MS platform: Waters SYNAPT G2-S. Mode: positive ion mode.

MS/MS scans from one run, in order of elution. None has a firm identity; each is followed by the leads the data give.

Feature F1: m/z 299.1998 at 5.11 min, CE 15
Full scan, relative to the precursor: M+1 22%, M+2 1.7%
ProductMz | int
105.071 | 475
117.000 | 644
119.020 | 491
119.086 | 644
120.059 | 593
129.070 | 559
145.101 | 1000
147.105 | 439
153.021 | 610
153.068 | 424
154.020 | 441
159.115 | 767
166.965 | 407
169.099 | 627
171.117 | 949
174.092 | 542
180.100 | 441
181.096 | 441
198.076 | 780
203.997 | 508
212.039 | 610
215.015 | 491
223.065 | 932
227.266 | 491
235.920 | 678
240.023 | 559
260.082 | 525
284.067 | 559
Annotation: Ion formula probably C20H27O2+. Some main peaks are unassigned, so the spectrum may be mixed.

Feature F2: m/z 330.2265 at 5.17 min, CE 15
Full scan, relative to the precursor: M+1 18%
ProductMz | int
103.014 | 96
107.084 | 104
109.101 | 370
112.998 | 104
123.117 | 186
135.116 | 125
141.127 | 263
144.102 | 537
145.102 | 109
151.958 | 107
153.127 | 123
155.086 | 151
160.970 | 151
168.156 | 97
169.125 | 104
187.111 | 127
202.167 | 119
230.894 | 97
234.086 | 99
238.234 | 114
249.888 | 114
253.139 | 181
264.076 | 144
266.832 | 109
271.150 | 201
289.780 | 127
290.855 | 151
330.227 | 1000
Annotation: Ion formula probably C17H32NO5+.

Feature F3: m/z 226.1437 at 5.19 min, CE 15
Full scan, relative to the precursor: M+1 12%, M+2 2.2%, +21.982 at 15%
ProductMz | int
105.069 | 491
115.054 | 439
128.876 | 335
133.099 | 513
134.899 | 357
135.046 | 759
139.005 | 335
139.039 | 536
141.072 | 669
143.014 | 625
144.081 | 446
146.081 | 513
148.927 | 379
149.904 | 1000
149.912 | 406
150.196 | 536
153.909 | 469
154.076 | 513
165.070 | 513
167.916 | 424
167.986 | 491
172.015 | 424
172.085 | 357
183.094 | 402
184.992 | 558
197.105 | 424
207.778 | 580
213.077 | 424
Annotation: Ion formula probably C12H20NO3+. Some main peaks are unassigned, so the spectrum may be mixed.

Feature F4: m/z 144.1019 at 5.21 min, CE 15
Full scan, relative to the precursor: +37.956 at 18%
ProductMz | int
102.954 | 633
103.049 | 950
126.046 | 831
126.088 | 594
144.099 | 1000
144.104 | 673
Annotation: Ion formula C7H14NO2+; adduct and structure open. Some main peaks are unassigned, so the spectrum may be mixed.

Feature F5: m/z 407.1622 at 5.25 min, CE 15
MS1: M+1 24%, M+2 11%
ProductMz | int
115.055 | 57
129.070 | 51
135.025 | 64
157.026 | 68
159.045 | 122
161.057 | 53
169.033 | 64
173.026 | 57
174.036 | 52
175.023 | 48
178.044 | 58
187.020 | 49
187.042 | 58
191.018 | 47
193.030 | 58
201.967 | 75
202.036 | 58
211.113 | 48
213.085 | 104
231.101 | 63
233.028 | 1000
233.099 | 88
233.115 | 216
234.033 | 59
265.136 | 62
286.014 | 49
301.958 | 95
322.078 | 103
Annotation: Low-mass fragments fit 129.070 C10H9+, 115.055 C9H7+.

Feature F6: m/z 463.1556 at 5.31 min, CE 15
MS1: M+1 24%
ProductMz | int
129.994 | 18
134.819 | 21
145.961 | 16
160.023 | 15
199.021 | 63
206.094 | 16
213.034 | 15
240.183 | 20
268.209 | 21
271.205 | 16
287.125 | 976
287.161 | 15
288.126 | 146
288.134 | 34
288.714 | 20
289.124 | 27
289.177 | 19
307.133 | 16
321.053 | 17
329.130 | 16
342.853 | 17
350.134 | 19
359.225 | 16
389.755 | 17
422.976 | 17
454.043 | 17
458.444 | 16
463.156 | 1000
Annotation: Ion formula probably C21H28NaO10+. A better scan would help confirm this.
Assigned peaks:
  m/z 463.156 precursor
  m/z 287.125 C15H20NaO4+
  m/z 199.021 C6H8NaO6+

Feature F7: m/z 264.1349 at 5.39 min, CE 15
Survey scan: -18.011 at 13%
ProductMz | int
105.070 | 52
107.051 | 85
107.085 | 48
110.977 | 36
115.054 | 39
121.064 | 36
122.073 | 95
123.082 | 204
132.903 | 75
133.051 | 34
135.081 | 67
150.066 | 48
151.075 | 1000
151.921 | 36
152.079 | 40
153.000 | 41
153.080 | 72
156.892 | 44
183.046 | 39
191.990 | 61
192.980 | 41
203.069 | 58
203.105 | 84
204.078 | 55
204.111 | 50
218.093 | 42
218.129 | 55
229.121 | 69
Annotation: Tentative formulas, best first: C13H18N3O3+ 0.62. The first would be C13H17N3O3 as [M+H]+. Under C13H18N3O3+: fragment formulas: 218.129 C12H16N3O+, 218.093 C11H12N3O2+, 151.075 C9H11O2+, 150.066 C7H8N3O+, 135.081 C9H11O+, 123.082 C8H11O+, 107.085 C8H11+, 107.051 C7H7O+, 105.070 C8H9+.

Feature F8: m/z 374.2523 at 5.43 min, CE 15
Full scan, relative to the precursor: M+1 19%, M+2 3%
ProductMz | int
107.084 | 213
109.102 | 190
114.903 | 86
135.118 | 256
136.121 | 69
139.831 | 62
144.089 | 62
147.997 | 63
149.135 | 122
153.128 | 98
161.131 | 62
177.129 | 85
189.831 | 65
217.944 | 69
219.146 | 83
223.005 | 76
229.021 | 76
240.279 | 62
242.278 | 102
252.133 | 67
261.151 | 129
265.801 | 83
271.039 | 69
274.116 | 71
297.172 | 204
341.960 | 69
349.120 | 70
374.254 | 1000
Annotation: Low-mass fragments fit 135.118 C10H15+, 109.102 C8H13+.

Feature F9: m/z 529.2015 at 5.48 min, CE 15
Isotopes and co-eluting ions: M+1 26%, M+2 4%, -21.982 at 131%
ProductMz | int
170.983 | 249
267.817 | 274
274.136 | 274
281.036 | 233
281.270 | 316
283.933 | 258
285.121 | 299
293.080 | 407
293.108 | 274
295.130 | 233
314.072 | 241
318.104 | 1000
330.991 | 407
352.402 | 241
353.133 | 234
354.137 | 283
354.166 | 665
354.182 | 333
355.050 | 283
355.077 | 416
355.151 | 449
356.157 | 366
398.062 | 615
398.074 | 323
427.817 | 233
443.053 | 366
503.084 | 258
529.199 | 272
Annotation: Ion formula probably C26H34NaO10+. A better scan would help confirm this. Some main peaks are unassigned, so the spectrum may be mixed.

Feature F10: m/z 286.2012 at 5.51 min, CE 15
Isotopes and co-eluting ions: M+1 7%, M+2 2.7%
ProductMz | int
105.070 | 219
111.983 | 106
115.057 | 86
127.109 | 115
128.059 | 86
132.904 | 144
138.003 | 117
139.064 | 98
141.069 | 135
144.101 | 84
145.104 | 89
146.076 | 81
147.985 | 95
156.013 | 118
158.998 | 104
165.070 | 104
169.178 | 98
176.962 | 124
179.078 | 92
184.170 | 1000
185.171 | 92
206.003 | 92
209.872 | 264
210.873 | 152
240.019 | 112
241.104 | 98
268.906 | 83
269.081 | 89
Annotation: Ion formula probably C15H28NO4+. A better scan would help confirm this. Some main peaks are unassigned, so the spectrum may be mixed.

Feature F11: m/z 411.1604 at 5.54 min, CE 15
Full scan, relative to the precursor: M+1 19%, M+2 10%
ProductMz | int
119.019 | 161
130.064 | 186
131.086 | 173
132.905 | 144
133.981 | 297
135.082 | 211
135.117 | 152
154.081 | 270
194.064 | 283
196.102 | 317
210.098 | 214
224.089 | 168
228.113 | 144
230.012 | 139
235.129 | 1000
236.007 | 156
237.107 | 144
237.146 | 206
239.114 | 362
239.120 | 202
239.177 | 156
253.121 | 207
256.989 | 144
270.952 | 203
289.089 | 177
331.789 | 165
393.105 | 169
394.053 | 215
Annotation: Neutral losses: C6H8O6 to 235.129. Low-mass fragments fit 135.117 C10H15+, 135.082 C9H11O+, 131.086 C10H11+.

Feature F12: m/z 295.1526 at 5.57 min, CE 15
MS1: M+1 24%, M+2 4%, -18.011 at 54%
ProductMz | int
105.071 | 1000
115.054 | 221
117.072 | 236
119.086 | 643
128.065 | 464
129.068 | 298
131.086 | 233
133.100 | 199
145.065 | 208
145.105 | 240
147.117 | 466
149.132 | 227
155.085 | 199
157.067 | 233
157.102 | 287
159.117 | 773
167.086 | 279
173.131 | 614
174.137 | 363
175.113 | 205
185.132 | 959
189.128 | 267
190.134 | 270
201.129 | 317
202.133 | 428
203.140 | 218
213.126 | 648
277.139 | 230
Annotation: Ion C16H23O5+, likely [M+H]+ of C16H22O5; structure open.
Assigned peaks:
  m/z 213.126 C15H17O+ loss of CH6O4
  m/z 189.128 C13H17O+
  m/z 185.132 C14H17+
  m/z 175.113 C12H15O+
  m/z 173.131 C13H17+
  m/z 167.086 C13H11+
  m/z 159.117 C12H15+
  m/z 157.102 C12H13+
  m/z 155.085 C12H11+
  m/z 149.132 C11H17+
  m/z 147.117 C11H15+
  m/z 145.065 C10H9O+
  m/z 133.100 C10H13+
  m/z 131.086 C10H11+
  m/z 119.086 C9H11+
  m/z 115.054 C9H7+
  m/z 105.071 C8H9+

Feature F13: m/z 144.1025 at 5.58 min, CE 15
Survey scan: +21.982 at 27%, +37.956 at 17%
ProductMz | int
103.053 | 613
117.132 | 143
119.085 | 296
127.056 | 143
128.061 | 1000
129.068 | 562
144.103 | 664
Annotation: Ion formula C7H14NO2+; adduct and structure open. A better scan would help confirm this. Some main peaks are unassigned, so the spectrum may be mixed.

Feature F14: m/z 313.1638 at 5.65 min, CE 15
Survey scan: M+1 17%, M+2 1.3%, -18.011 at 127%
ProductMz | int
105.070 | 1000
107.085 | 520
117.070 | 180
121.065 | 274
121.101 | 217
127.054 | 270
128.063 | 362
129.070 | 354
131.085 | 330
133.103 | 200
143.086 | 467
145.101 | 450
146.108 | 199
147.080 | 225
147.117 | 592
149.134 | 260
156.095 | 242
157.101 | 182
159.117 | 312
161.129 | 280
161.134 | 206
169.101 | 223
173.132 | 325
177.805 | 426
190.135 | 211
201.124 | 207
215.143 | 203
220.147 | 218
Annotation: Ion formula probably C16H25O6+.
Assigned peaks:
  m/z 215.143 C15H19O+ loss of CH6O5
  m/z 173.132 C13H17+
  m/z 169.101 C13H13+
  m/z 159.117 C12H15+
  m/z 157.101 C12H13+
  m/z 149.134 C11H17+
  m/z 147.117 C11H15+
  m/z 147.080 C10H11O+
  m/z 145.101 C11H13+
  m/z 143.086 C11H11+
  m/z 131.085 C10H11+
  m/z 129.070 C10H9+
  m/z 127.054 C10H7+
  m/z 121.101 C9H13+
  m/z 121.065 C8H9O+
  m/z 117.070 C9H9+
  m/z 107.085 C8H11+
  m/z 105.070 C8H9+

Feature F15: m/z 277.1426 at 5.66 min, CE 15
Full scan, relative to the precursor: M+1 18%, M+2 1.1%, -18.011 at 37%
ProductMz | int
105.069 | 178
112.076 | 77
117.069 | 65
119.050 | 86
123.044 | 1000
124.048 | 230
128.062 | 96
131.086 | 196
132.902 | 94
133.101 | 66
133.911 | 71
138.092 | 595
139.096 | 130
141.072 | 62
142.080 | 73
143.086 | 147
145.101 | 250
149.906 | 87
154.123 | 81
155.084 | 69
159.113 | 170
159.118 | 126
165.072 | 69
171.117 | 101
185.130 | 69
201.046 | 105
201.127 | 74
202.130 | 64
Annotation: Ion C16H21O4+, likely [M+H-H2O]+ of C16H22O5; structure open. This ion alone may not settle the call.
Assigned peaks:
  m/z 201.127 C14H17O+ loss of C2H4O3
  m/z 171.117 C13H15+
  m/z 159.118 C12H15+
  m/z 155.084 C12H11+
  m/z 145.101 C11H13+
  m/z 143.086 C11H11+
  m/z 133.101 C10H13+
  m/z 131.086 C10H11+
  m/z 123.044 C7H7O2+
  m/z 119.050 C8H7O+
  m/z 117.069 C9H9+
  m/z 105.069 C8H9+
